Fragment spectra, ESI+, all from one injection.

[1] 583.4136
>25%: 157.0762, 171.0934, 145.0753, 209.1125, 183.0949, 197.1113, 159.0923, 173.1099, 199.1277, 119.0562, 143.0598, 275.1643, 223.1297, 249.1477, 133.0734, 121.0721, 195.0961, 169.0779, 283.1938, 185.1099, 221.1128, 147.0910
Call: Low-mass fragments fit 157.0762 C10H9N2+. tR 8.2 min.

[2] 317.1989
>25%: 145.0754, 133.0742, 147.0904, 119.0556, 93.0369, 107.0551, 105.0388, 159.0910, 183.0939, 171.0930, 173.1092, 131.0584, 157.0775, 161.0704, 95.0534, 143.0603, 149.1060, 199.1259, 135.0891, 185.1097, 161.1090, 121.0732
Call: Low-mass fragments fit 143.0603 C9H7N2+. tR 8.1 min.

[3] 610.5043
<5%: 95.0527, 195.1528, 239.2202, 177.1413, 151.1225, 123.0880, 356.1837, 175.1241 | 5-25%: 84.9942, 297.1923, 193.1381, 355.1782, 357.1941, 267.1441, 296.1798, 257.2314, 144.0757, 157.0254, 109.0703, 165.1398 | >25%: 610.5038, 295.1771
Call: Low-mass fragments fit 151.1225 C9H15N2+. tR 8.9 min.

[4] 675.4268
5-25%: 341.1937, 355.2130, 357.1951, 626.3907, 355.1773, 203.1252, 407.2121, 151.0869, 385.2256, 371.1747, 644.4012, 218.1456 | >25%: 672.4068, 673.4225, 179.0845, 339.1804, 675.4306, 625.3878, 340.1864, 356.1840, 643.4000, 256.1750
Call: Mass differences fit CH4O to 643.4000. Low-mass fragments fit 151.0869 C8H11N2O+. tR 7.8 min.

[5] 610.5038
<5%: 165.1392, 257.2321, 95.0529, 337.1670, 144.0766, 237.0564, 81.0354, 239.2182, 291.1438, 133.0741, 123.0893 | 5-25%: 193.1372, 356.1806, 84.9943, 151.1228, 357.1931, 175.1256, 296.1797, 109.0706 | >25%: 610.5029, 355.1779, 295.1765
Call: Low-mass fragments fit 165.1392 C10H17N2+, 151.1228 C9H15N2+, 144.0766 C5H10N3O2+. tR 8.8 min.

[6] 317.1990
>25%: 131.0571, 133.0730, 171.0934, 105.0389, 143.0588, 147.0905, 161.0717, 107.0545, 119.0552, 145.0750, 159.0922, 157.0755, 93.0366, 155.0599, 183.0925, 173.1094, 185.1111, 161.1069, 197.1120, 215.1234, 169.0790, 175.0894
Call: Low-mass fragments fit 161.1069 C10H13N2+, 157.0755 C10H9N2+. tR 7.9 min.

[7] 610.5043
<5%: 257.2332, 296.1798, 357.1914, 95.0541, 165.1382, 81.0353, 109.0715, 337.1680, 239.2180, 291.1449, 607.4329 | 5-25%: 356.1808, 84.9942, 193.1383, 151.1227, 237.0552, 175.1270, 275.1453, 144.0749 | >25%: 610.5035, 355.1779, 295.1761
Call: Low-mass fragments fit 165.1382 C10H17N2+, 151.1227 C9H15N2+. tR 8.8 min.

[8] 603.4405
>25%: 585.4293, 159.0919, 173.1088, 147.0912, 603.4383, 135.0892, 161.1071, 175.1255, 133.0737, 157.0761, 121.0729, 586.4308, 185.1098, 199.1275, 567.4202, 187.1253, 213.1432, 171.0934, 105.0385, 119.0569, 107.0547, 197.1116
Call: Mass differences fit H2O to 585.4293. Low-mass fragments fit 161.1071 C10H13N2+, 157.0761 C10H9N2+. tR 8.3 min.

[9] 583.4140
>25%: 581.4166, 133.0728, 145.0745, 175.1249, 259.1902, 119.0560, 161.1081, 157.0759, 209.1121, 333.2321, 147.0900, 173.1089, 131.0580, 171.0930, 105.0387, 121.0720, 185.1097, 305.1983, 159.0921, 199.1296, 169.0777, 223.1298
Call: Low-mass fragments fit 157.0759 C10H9N2+. tR 8.2 min.

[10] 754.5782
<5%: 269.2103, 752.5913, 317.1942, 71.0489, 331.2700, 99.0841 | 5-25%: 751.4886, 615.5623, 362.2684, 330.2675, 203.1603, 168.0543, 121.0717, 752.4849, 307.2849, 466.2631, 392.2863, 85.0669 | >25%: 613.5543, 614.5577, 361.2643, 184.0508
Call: Ion formula probably C43H81NO7P+. tR 8.6 min.
Assigned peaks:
  613.5543 C41H73O3+
  269.2103 C16H29O3+
  71.0489 C4H7O+

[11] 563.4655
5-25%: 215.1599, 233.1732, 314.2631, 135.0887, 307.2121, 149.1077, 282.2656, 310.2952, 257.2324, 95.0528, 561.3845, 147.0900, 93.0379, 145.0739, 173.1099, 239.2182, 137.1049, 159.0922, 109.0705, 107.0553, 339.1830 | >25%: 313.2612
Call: Low-mass fragments fit 149.1077 C9H13N2+. tR 8.9 min.

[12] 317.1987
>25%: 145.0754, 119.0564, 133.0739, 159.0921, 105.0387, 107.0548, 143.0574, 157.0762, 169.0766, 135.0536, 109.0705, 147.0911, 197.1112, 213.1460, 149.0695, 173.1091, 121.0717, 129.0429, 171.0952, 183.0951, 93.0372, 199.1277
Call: Low-mass fragments fit 169.0766 C11H9N2+, 157.0762 C10H9N2+. tR 8.4 min.

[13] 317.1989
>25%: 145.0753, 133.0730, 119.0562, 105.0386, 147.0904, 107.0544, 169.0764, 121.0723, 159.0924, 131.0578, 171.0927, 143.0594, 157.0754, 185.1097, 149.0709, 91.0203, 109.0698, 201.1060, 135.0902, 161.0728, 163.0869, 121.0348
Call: Low-mass fragments fit 169.0764 C11H9N2+, 157.0754 C10H9N2+. tR 8.6 min.

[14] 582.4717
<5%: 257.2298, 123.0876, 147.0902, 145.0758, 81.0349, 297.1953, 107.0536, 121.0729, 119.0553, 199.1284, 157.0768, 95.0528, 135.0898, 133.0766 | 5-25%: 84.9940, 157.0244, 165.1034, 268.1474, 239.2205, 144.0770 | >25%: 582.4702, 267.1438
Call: Low-mass fragments fit 145.0758 C9H9N2+, 144.0770 C5H10N3O2+. tR 8.1 min.

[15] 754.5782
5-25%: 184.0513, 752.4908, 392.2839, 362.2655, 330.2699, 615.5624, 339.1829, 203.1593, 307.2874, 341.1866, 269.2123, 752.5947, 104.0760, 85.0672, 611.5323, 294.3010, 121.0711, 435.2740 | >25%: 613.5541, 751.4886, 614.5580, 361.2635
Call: Ion formula probably C43H81NO7P+. tR 8.6 min.

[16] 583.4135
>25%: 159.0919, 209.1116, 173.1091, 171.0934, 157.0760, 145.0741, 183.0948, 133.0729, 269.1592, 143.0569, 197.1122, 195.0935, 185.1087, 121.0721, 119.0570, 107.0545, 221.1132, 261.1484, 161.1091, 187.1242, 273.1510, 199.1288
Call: Low-mass fragments fit 157.0760 C10H9N2+. tR 8.3 min.

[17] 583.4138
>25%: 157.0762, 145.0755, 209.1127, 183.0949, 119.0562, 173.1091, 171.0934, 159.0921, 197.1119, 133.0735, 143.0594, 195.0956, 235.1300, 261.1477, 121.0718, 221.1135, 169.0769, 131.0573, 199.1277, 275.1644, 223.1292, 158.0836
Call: Low-mass fragments fit 157.0762 C10H9N2+, 145.0755 C9H9N2+. tR 8.2 min.

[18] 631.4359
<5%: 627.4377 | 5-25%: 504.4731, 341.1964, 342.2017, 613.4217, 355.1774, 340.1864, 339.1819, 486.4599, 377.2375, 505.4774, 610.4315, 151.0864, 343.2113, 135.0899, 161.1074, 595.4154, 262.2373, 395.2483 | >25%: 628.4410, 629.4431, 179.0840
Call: Low-mass fragments fit 161.1074 C10H13N2+, 151.0864 C8H11N2O+. tR 8.5 min.

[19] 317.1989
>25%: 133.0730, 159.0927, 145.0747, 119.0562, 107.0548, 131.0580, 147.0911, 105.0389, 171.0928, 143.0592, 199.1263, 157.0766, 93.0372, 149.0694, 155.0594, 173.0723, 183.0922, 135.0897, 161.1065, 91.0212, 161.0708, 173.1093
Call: Low-mass fragments fit 157.0766 C10H9N2+. tR 7.9 min.

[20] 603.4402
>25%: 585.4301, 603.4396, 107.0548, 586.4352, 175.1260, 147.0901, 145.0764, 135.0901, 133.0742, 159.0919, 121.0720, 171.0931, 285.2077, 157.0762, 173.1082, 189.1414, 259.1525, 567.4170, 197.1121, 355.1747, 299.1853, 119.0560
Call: Mass differences fit 2 H2O to 567.4170. Low-mass fragments fit 157.0762 C10H9N2+, 145.0764 C9H9N2+. tR 8.3 min.

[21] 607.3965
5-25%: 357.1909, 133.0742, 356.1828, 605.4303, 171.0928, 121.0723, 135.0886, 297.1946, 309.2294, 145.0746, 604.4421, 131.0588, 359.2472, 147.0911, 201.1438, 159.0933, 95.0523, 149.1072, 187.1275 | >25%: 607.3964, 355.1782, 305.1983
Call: Low-mass fragments fit 149.1072 C9H13N2+. tR 8.4 min.

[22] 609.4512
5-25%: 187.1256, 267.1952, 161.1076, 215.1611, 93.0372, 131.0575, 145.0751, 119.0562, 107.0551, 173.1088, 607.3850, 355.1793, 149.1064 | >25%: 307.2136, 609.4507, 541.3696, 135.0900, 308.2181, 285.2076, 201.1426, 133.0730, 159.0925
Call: Low-mass fragments fit 161.1076 C10H13N2+. tR 8.0 min.

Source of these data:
Organism or sample type: Sarcophyton glaucum
Instrument: maXis
Study design: Crude extracts of Sarcophyton soft corals collected around Palau were profiled by LC-MS/MS to explore cembranoid diterpene chemistry. Samples cover two species and genetic clades from several reef sites, alongside reference cembranoid standards and blanks.
Sample: method: C18 reverse phase, ESI positive, maXis; latitude and longitude as deposited: 7.27 N, 134.53 E; setting: Short Drop-Off; strain: S. glaucum clade F; extract: dichloromethane-methanol (1:1); material: soft coral crude extract
Project: Sarcophyton coral samples from Palau
Repository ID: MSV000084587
